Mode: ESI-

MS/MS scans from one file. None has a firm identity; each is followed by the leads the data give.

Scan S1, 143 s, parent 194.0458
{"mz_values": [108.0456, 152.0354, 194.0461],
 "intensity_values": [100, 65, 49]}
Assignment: Likely formula C9H9NO4 ([M-H]-, ion C9H8NO4-). Estimated probability 1.00.
Peak formulas, by exact mass: 108.0456 = C6H6NO- (C3H2O3 lost); 152.0354 = C7H6NO3- (C2H2O lost); 194.0461 = precursor
Possible structures for C9H9NO4 [M-H]- (probability): 0.10 4-acetamido-3-hydroxybenzoic acid, CC(=O)Nc1ccc(C(=O)O)cc1O; 0.04 3-Acetamido-4-hydroxybenzoic acid, CC(=O)Nc1cc(C(=O)O)ccc1O; 0.86 other

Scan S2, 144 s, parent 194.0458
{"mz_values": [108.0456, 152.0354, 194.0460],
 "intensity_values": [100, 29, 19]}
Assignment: Likely formula C9H9NO4 ([M-H]-, ion C9H8NO4-). Class: Benzene and substituted derivatives. Estimated probability 1.00.
Peak formulas, by exact mass: 108.0456 = C6H6NO- (C3H2O3 lost); 152.0354 = C7H6NO3- (C2H2O lost); 194.0460 = precursor
Possible structures for C9H9NO4 [M-H]- (probability): 0.10 4-acetamido-3-hydroxybenzoic acid, CC(=O)Nc1ccc(C(=O)O)cc1O; 0.04 3-Acetamido-4-hydroxybenzoic acid, CC(=O)Nc1cc(C(=O)O)ccc1O; 0.86 other

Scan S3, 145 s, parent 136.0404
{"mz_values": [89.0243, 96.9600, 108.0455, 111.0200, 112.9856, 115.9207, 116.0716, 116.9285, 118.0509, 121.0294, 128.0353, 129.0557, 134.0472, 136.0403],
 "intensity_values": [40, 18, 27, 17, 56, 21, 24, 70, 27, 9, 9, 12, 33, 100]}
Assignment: Ion formula probably C7H6NO2-. Some main peaks are unassigned, so the spectrum may be mixed.

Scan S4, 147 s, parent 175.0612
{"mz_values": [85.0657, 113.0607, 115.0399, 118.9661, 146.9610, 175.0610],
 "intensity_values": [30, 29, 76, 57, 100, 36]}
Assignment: The ion is C7H11O5-.

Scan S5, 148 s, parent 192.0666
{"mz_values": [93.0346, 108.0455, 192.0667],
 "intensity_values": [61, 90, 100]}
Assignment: The ion is C10H10NO3-. Estimated probability 0.99.
Peak formulas, by exact mass: 93.0346 = C6H5O- (C4H5NO2 lost); 108.0455 = C6H6NO- (C4H4O2 lost); 192.0667 = precursor

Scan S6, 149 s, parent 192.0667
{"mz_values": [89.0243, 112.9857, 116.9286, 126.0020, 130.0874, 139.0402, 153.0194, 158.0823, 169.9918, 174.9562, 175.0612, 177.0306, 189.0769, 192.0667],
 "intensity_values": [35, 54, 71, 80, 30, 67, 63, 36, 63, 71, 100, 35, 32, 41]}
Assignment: The ion is C10H10NO3-. A better scan would help confirm this. Some main peaks are unassigned, so the spectrum may be mixed.

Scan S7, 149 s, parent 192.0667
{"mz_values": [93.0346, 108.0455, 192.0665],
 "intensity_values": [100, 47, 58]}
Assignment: The ion is C10H10NO3-. Estimated probability 0.99.
Peak formulas, by exact mass: 93.0346 = C6H5O- (C4H5NO2 lost); 108.0455 = C6H6NO- (C4H4O2 lost); 192.0665 = precursor

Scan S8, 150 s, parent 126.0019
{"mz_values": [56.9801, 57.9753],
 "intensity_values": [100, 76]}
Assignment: Likely formula C5H5NOS ([M-H]-, ion C5H4NOS-). Estimated probability 0.99.
Peak formulas, by exact mass: 56.9801 = C2HS- (C3H3NO lost); 57.9753 = CNS- (C4H4O lost)
Possible structures for C5H5NOS [M-H]- (probability): 0.11 2-sulfanyl-1H-pyridin-4-one, O=c1cc[nH]c(S)c1; 0.04 2-Acetylthiazole, CC(=O)c1nccs1; 0.85 other

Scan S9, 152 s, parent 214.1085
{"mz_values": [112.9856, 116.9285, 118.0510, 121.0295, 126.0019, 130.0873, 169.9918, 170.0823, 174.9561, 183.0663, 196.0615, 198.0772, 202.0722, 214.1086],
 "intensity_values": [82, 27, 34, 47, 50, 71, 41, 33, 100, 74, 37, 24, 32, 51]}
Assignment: Losses from the precursor: CH5N to 183.0663. Fragments with one fitting formula: 170.0823 C8H12NO3-, 130.0873 C6H12NO2-, 118.0510 C4H8NO3-. No formula scored well. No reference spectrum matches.

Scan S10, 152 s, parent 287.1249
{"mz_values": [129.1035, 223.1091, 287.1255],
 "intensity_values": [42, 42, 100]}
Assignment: The ion is C12H19N2O6-. Estimated probability 0.96.
Peak formulas, by exact mass: 129.1035 = C6H13N2O-; 223.1091 = C11H15N2O3- (CH2O2 + H2O lost); 287.1255 = precursor

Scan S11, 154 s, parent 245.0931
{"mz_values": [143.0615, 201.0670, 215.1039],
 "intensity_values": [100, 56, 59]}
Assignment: Ion formula probably C13H13N2O3-. Estimated probability 0.67.
Peak formulas, by exact mass: 143.0615 = C9H7N2-; 201.0670 = C11H9N2O2- (C2H4O lost)

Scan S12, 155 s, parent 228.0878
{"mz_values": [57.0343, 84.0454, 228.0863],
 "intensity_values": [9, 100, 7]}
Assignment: Likely formula C10H15NO5 ([M-H]-, ion C10H14NO5-). Estimated probability 0.90.
Peak formulas, by exact mass: 57.0343 = C3H5O-; 84.0454 = C4H6NO-; 228.0863 = precursor

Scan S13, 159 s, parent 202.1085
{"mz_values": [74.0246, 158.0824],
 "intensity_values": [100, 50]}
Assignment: Likely formula C9H17NO4 ([M-H]-, ion C9H16NO4-). Estimated probability 1.00.
Peak formulas, by exact mass: 74.0246 = C2H4NO2-; 158.0824 = C7H12NO3- (C2H4O lost)
Possible structures for C9H17NO4 [M-H]- (probability): 0.09 Thr-C5:0, CCCCC(=O)NC(C(=O)O)C(C)O (in silico); 0.06 3-hydroxy-2-(3-methylbutanoylamino)butanoic acid, CC(C)CC(=O)NC(C(=O)O)C(C)O (in silico); 0.85 other

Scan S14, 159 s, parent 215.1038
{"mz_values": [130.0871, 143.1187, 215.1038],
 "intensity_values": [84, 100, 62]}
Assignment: Likely formula C9H16N2O4 ([M-H]-, ion C9H15N2O4-). Class: Carboxylic acids and derivatives. Estimated probability 0.88.
Peak formulas, by exact mass: 130.0871 = C6H12NO2- (C3H3NO2 lost); 143.1187 = C7H15N2O- (C2O3 lost); 215.1038 = precursor

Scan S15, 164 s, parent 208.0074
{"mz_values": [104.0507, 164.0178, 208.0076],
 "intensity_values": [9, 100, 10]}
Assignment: Likely formula C9H7NO3S ([M-H]-, ion C9H6NO3S-). Estimated probability 0.99.
Peak formulas, by exact mass: 104.0507 = C7H6N-; 164.0178 = C8H6NOS- (CO2 lost); 208.0076 = precursor

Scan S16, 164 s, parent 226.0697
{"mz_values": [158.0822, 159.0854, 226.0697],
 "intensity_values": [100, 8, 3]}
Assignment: Likely formula C7H13NO3 ([M-H+HCOONa]-, ion C8H13NNaO5-). Another ion of the same compound would help confirm this. Estimated probability 0.88.
Peak formulas, by exact mass: 158.0822 = C7H12NO3- (CHNaO2 lost); 226.0697 = precursor

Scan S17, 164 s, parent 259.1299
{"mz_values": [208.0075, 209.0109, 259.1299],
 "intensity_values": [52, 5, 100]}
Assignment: The ion is C11H19N2O5-. A better scan would help confirm this.

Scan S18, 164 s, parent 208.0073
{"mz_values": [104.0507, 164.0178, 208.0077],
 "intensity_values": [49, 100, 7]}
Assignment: Likely formula C9H7NO3S ([M-H]-, ion C9H6NO3S-). Estimated probability 0.99.
Peak formulas, by exact mass: 104.0507 = C7H6N-; 164.0178 = C8H6NOS- (CO2 lost); 208.0077 = precursor

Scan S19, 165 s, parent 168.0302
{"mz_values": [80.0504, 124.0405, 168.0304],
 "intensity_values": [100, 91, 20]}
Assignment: Likely formula C7H7NO4 ([M-H]-, ion C7H6NO4-). Estimated probability 1.00.
Peak formulas, by exact mass: 80.0504 = C5H6N- (C2O4 lost); 124.0405 = C6H6NO2- (CO2 lost); 168.0304 = precursor
Possible structures for C7H7NO4 [M-H]- (probability): 0.25 1-methylpyrrole-2,3-dicarboxylic acid, Cn1ccc(C(=O)O)c1C(=O)O; 0.07 3-methyl-1H-pyrrole-2,5-dicarboxylic acid, Cc1cc(C(=O)O)[nH]c1C(=O)O; 0.06 3-methyl-1H-pyrrole-2,4-dicarboxylic acid, Cc1c(C(=O)O)c[nH]c1C(=O)O; 0.62 other

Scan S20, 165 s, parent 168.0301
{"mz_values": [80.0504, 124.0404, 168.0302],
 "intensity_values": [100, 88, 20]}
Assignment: Likely formula C7H7NO4 ([M-H]-, ion C7H6NO4-). Estimated probability 1.00.
Peak formulas, by exact mass: 80.0504 = C5H6N- (C2O4 lost); 124.0404 = C6H6NO2- (CO2 lost); 168.0302 = precursor
Possible structures for C7H7NO4 [M-H]- (probability): 0.25 1-methylpyrrole-2,3-dicarboxylic acid, Cn1ccc(C(=O)O)c1C(=O)O; 0.07 3-methyl-1H-pyrrole-2,5-dicarboxylic acid, Cc1cc(C(=O)O)[nH]c1C(=O)O; 0.06 3-methyl-1H-pyrrole-2,4-dicarboxylic acid, Cc1c(C(=O)O)c[nH]c1C(=O)O; 0.62 other

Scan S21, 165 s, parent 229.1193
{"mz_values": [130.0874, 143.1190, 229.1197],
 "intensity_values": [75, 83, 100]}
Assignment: The ion is C10H17N2O4-. Class: Carboxylic acids and derivatives. May be an in-source fragment. Estimated probability 1.00.
Peak formulas, by exact mass: 130.0874 = C6H12NO2- (C4H5NO2 lost); 143.1190 = C7H15N2O- (C3H2O3 lost); 229.1197 = precursor

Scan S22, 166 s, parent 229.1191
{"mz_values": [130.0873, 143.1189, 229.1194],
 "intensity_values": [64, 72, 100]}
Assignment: The ion is C10H17N2O4-. Class: Carboxylic acids and derivatives. May be an in-source fragment. Estimated probability 1.00.
Peak formulas, by exact mass: 130.0873 = C6H12NO2- (C4H5NO2 lost); 143.1189 = C7H15N2O- (C3H2O3 lost); 229.1194 = precursor

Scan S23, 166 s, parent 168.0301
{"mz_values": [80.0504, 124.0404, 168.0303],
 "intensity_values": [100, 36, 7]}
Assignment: Likely formula C7H7NO4 ([M-H]-, ion C7H6NO4-). Estimated probability 1.00.
Peak formulas, by exact mass: 80.0504 = C5H6N- (C2O4 lost); 124.0404 = C6H6NO2- (CO2 lost); 168.0303 = precursor
Possible structures for C7H7NO4 [M-H]- (probability): 0.25 1-methylpyrrole-2,3-dicarboxylic acid, Cn1ccc(C(=O)O)c1C(=O)O; 0.07 3-methyl-1H-pyrrole-2,5-dicarboxylic acid, Cc1cc(C(=O)O)[nH]c1C(=O)O; 0.06 3-methyl-1H-pyrrole-2,4-dicarboxylic acid, Cc1c(C(=O)O)c[nH]c1C(=O)O; 0.62 other

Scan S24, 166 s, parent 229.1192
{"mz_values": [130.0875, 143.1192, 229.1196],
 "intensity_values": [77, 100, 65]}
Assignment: The ion is C10H17N2O4-. May be an in-source fragment. Estimated probability 1.00.
Peak formulas, by exact mass: 130.0875 = C6H12NO2- (C4H5NO2 lost); 143.1192 = C7H15N2O- (C3H2O3 lost); 229.1196 = precursor

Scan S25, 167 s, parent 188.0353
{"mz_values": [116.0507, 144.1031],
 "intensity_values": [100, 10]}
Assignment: Likely formula C10H7NO3 ([M-H]-, ion C10H6NO3-). Estimated probability 0.97.
Peak formulas, by exact mass: 116.0507 = C8H6N- (C2O3 lost)
Possible structures for C10H7NO3 [M-H]- (probability): 0.34 3-Indoleglyoxylic acid, O=C(O)C(=O)c1c[nH]c2ccccc12; 0.66 other

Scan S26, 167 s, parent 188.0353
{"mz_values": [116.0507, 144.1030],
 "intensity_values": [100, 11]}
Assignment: Likely formula C10H7NO3 ([M-H]-, ion C10H6NO3-). Estimated probability 0.97.
Peak formulas, by exact mass: 116.0507 = C8H6N- (C2O3 lost)
Possible structures for C10H7NO3 [M-H]- (probability): 0.34 3-Indoleglyoxylic acid, O=C(O)C(=O)c1c[nH]c2ccccc12; 0.66 other

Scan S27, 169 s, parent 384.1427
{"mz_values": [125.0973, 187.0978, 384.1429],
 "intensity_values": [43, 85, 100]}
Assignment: A weak lead: LPE 9:1;O2, C14H28NO9P, [M-H]-. Estimated probability 0.82.
Peak formulas, by exact mass: 125.0973 = C8H13O-; 187.0978 = C9H15O4-; 384.1429 = precursor

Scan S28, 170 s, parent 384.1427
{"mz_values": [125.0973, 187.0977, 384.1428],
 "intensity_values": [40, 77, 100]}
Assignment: A weak lead: LPE 9:1;O2, C14H28NO9P, [M-H]-. Estimated probability 0.82.
Peak formulas, by exact mass: 125.0973 = C8H13O-; 187.0977 = C9H15O4-; 384.1428 = precursor

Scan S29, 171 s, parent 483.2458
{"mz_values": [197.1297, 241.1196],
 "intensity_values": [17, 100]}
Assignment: Ion formula probably C22H35N4O8-. Estimated probability 0.88.
Peak formulas, by exact mass: 197.1297 = C10H17N2O2-; 241.1196 = C11H17N2O4-
